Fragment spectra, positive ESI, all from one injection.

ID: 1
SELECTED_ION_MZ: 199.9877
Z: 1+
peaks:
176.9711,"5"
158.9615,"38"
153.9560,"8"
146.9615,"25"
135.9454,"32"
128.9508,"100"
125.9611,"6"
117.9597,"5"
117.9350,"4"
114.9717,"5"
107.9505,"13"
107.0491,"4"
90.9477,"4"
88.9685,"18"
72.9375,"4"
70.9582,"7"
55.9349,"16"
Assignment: Likely inorganic or metal-containing ion. RT 5.0 min.

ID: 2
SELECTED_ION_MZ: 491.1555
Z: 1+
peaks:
299.0918,"19" <C17H15O5+>
207.0654,"4"
189.0548,"100" <C11H9O3+>
161.0597,"10" <C10H9O2+>
137.0599,"21" <C8H9O2+>
133.0647,"3"
Assignment: Best ion formula, uncertain: C24H27O11+. RT 6.0 min.

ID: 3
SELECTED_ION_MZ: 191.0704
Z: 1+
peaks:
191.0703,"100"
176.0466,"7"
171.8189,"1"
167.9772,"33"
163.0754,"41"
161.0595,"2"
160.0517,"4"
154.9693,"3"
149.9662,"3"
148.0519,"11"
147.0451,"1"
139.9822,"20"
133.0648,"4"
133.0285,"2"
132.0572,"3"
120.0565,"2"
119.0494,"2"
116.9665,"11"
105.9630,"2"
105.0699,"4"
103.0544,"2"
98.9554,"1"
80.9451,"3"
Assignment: [M+H-H2O]+ of C11H12O4: 3,4-Dimethoxycinnamic acid, COc1ccc(C=CC(=O)O)cc1OC. RT 6.3 min.

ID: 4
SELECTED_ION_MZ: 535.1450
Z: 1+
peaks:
423.7012,"2"
325.0710,"100" <C18H13O6+>
307.0617,"3"
283.0606,"34" <C16H11O5+>
265.0496,"8" <C16H9O4+>
233.0445,"5" <C12H9O5+>
215.0341,"23" <C12H7O4+>
197.0119,"2"
187.0390,"4"
167.0827,"2"
137.0234,"32" <C7H5O3+>
99.0848,"2"
Assignment: Best ion formula, uncertain: C25H27O13+. This scan alone may not settle the call. RT 4.3 min.

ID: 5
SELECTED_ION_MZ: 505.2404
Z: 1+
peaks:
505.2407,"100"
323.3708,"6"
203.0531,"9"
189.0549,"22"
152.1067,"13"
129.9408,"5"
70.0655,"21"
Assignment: Formula candidates: C23H41N2O6S2+ (77% of fragment height). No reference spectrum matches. RT 5.1 min.

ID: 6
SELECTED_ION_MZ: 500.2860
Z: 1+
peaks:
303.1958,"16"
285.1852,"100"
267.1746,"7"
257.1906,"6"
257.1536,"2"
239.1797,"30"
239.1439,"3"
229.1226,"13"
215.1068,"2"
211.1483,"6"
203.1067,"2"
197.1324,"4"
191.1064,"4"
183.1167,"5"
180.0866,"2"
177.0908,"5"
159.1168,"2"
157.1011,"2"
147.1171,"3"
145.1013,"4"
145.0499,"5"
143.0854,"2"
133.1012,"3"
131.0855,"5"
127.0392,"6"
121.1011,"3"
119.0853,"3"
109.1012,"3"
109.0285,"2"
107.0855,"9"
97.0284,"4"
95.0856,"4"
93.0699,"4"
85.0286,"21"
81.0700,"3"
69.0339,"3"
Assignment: Likely formula C25H38O9 ([M+NH4]+, ion C25H42NO9+). Some main peaks are unassigned, so the spectrum may be mixed. RT 5.1 min.

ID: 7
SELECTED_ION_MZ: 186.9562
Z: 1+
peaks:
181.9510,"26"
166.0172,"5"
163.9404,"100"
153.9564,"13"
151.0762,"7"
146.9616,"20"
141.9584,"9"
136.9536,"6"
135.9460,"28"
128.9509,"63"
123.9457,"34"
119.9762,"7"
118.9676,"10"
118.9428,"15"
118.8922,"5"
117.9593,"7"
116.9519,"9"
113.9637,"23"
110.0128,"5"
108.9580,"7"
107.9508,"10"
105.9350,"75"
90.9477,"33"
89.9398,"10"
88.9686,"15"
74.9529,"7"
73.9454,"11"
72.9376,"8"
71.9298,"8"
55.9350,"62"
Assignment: Likely inorganic or metal-containing ion. RT 4.6 min.

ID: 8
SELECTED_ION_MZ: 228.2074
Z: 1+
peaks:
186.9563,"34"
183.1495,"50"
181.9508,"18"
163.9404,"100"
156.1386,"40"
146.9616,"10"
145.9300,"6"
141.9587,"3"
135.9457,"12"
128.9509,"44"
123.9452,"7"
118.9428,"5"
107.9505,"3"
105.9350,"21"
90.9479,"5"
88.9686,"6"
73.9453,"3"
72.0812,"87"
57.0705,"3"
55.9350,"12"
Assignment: Best ion formula, uncertain: C12H26N3O+. This spectrum alone may not be enough to confirm it. Some main peaks are unassigned, so the spectrum may be mixed. RT 5.7 min.

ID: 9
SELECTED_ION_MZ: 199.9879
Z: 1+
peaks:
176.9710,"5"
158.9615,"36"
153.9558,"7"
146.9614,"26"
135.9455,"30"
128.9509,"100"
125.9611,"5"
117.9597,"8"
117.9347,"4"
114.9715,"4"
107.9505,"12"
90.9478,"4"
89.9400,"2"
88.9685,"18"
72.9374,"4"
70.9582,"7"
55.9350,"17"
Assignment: Likely inorganic or metal-containing ion. RT 6.2 min.

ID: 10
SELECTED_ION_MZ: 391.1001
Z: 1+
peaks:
391.1003,"100" <C17H20NaO9+ (precursor)>
388.8855,"4"
388.8378,"4"
320.8860,"4"
318.2702,"4"
274.1593,"4"
215.0527,"21" <C7H12NaO6+>
203.8219,"4"
199.0365,"14" <C10H8NaO3+>
197.0428,"9" <C7H10NaO5+>
186.8970,"4"
177.0545,"19" <C10H9O3+>
149.0235,"47" <C8H5O3+>
145.0285,"7" <C9H5O2+>
71.0858,"6" <C5H11+>
Assignment: Tentatively 3-O-Feruloylquinic acid, COc1cc(C=CC(=O)OC2CC(O)(C(=O)O)CC(O)C2O)ccc1O (C17H20O9, [M+Na]+). Class: Organooxygen compounds. RT 4.7 min.
Possible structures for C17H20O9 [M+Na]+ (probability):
3-O-Feruloylquinic acid, COc1cc(C=CC(=O)OC2CC(O)(C(=O)O)CC(O)C2O)ccc1O: 0.69
4-Feruloylquinic acid, COc1cc(C=CC(=O)OC2C(O)CC(O)(C(=O)O)CC2O)ccc1O: 0.12
COc1ccc(C=CC(=O)OC2C(O)CC(O)(C(=O)O)CC2O)cc1O: 0.03
none of these: 0.16

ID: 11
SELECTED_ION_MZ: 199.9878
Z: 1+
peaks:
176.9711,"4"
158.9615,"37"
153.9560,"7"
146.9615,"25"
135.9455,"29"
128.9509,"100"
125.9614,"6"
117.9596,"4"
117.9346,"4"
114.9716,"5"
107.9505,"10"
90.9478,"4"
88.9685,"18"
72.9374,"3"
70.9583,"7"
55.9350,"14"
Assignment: Likely inorganic or metal-containing ion. RT 4.2 min.

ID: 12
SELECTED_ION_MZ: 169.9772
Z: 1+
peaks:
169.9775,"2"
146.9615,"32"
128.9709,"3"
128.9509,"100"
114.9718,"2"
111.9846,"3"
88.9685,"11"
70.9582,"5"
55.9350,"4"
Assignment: Likely inorganic or metal-containing ion. RT 5.7 min.

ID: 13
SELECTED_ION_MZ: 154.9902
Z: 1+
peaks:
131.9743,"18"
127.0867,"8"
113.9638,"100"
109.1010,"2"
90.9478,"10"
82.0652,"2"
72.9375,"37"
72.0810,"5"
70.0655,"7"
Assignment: Likely inorganic or metal-containing ion. RT 5.8 min.

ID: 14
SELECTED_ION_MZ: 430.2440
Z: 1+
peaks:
430.2438,"21" <C21H36NO8+ (precursor)>
298.2007,"3"
242.1394,"3"
216.1234,"100" <C10H18NO4+>
176.0917,"4"
159.0655,"26" <C7H11O4+ from *CCOC(=O)CCC(=O)OC>
123.1168,"25" <C9H15+>
115.0393,"10" <C5H7O3+ from *C(=O)CCC(=O)OC>
102.0915,"6" <C5H12NO+>
99.0443,"5" <C5H7O2+>
84.0810,"7" <C5H10N+ tetrahydropyridinium (piperidine type)>
81.0701,"7" <C6H9+>
Assignment: [M+H]+ of C21H35NO8, probably COC(=O)CCC(=O)OCCN1C(C)(C)CC(OC(=O)CCC(=O)OC)CC1(C)C. Class: Carboxylic acids and derivatives. RT 4.6 min.
Possible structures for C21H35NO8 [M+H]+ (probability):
COC(=O)CCC(=O)OCCN1C(C)(C)CC(OC(=O)CCC(=O)OC)CC1(C)C: 0.78
none of these: 0.22

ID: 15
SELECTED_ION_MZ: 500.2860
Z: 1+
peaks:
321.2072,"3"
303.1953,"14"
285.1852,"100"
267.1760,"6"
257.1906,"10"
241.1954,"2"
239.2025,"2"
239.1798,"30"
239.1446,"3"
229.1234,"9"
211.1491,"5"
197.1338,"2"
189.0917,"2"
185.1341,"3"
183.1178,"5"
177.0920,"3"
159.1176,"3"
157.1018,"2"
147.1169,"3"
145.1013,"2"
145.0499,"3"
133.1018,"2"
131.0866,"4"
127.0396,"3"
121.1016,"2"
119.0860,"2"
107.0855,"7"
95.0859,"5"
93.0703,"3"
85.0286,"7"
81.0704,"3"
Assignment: Likely formula C25H38O9 ([M+NH4]+, ion C25H42NO9+). Some main peaks are unassigned, so the spectrum may be mixed. RT 5.7 min.

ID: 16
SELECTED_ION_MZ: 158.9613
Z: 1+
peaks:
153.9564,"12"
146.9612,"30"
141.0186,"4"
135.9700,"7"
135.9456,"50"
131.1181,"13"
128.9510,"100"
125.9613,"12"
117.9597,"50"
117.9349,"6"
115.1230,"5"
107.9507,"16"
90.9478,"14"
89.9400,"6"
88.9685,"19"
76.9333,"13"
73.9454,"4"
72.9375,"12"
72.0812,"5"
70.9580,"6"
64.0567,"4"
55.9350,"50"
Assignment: Likely inorganic or metal-containing ion. RT 4.7 min.

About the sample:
Source: Paenibacillus peoriae
Acquired on: Q Exactive
Time: 0 days
Extract: methanol-water 1:1
Treatment: inoculated with Paenibacillus
Material: spent coffee grounds
Method: C18 positive mode Q Exactive
Study: Paenibacillus in spent coffee grounds
Accession: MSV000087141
